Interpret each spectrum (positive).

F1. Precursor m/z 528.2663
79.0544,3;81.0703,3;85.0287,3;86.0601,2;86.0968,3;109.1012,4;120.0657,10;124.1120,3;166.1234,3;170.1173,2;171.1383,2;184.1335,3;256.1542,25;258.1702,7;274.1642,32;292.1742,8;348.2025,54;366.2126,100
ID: C22H42NO13+; most likely C22H41NO13 as [M+H]+. No structure assigned. Estimated probability 0.85. RT 2.0 min.
Assigned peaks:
  m/z 120.0657 C4H10NO3+
  m/z 256.1542 C13H22NO4+
  m/z 258.1702 C13H24NO4+
  m/z 274.1642 C13H24NO5+
  m/z 348.2025 C16H30NO7+
  m/z 366.2126 C16H32NO8+

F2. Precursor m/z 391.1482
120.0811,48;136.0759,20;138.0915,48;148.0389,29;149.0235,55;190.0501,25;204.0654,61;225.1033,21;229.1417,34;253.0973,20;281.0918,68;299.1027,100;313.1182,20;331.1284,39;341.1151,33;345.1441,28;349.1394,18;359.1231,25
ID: Fragments with one fitting formula: 138.0915 C8H12NO+, 136.0759 C8H10NO+, 120.0811 C8H10N+. Possible markers: 136.0759 (tyrosine immonium), 120.0811 (phenylalanine immonium). Formula: undetermined. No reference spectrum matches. RT 2.1 min.

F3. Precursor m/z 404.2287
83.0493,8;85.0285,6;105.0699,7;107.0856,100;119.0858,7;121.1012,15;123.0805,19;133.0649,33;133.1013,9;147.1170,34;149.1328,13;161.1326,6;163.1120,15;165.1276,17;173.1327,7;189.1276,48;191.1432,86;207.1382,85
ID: C19H34NO8+; most likely C19H30O8 as [M+NH4]+. No structure assigned. Estimated probability 0.81. RT 2.2 min.
Assigned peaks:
  m/z 83.0493 C5H7O+
  m/z 85.0285 C4H5O2+
  m/z 105.0699 C8H9+
  m/z 107.0856 C8H11+
  m/z 119.0858 C9H11+
  m/z 121.1012 C9H13+
  m/z 123.0805 C8H11O+
  m/z 133.0649 C9H9O+
  m/z 133.1013 C10H13+
  m/z 147.1170 C11H15+
  m/z 149.1328 C11H17+
  m/z 161.1326 C12H17+
  m/z 163.1120 C11H15O+
  m/z 165.1276 C11H17O+
  m/z 173.1327 C13H17+
  m/z 189.1276 C13H17O+
  m/z 191.1432 C13H19O+
  m/z 207.1382 C13H19O2+

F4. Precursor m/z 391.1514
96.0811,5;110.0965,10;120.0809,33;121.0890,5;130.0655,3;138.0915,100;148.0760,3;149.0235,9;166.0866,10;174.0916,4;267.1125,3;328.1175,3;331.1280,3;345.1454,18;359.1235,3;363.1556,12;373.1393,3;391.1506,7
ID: Ion formula C19H23N2O7+; adduct and structure open. A better scan would help confirm this. Estimated probability 0.92. RT 2.2 min.
Assigned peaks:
  m/z 96.0811 C6H10N+
  m/z 110.0965 C7H12N+
  m/z 120.0809 C8H10N+
  m/z 138.0915 C8H12NO+
  m/z 149.0235 C8H5O3+
  m/z 166.0866 C9H12NO2+
  m/z 345.1454 C18H21N2O5+ (loss of CH2O2)
  m/z 363.1556 C18H23N2O6+ (loss of CO)
  m/z 391.1506 C19H23N2O7+ precursor

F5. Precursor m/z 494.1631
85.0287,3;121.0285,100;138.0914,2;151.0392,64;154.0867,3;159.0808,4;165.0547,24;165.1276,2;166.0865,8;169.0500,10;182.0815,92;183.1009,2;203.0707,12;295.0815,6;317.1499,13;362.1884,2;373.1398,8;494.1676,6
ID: Fragments with one fitting formula: 166.0865 C9H12NO2+. Formula candidates: C18H28N3O13+ (93% of fragment height). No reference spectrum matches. RT 2.3 min.

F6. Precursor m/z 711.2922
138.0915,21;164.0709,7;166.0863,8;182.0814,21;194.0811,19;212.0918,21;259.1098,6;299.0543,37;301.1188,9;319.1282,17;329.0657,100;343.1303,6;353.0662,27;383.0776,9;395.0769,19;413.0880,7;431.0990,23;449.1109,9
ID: Fragments with one fitting formula: 138.0915 C8H12NO+. Formula candidates: C40H43N2O10+ (94% of fragment height). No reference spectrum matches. RT 2.4 min.

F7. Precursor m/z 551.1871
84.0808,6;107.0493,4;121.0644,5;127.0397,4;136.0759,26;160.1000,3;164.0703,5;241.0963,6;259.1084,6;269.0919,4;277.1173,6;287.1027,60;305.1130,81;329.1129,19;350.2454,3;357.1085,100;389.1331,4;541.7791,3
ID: C25H31N2O12+; most likely C25H30N2O12 as [M+H]+. No structure assigned. Estimated probability 0.86. RT 2.4 min.
Assigned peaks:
  m/z 84.0808 C5H10N+
  m/z 107.0493 C7H7O+
  m/z 121.0644 C8H9O+
  m/z 136.0759 C8H10NO+
  m/z 164.0703 C9H10NO2+
  m/z 241.0963 C14H13N2O2+
  m/z 259.1084 C14H15N2O3+
  m/z 287.1027 C15H15N2O4+
  m/z 305.1130 C15H17N2O5+
  m/z 329.1129 C17H17N2O5+
  m/z 357.1085 C18H17N2O6+
  m/z 389.1331 C19H21N2O7+

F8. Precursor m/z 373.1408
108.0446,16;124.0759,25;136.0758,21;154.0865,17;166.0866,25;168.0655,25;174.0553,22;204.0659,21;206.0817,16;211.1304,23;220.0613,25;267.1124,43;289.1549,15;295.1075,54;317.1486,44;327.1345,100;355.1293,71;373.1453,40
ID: Losses from the precursor: H2O to 355.1293, CH2O2 to 327.1345. Formula candidates: C19H21N2O6+ (95% of fragment height). Top candidate: [M+H]+ of C19H20N2O6. Assuming C19H21N2O6+: assigned ions: 355.1293 C19H19N2O5+, 327.1345 C18H19N2O4+, 317.1486 C17H21N2O4+, 295.1075 C17H15N2O3+, 289.1549 C16H21N2O3+, 267.1124 C16H15N2O2+, 220.0613 C11H10NO4+, 206.0817 C11H12NO3+, 204.0659 C11H10NO3+, 174.0553 C10H8NO2+, 168.0655 C8H10NO3+, 166.0866 C9H12NO2+, 154.0865 C8H12NO2+, 136.0758 C8H10NO+, 124.0759 C7H10NO+, 108.0446 C6H6NO+. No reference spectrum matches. RT 2.5 min.

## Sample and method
Source: Cucumis melo
MS platform: Q Exactive
Treatment: Pseudomonas 1606
Material: leaf 5
Dataset: bacterized plants
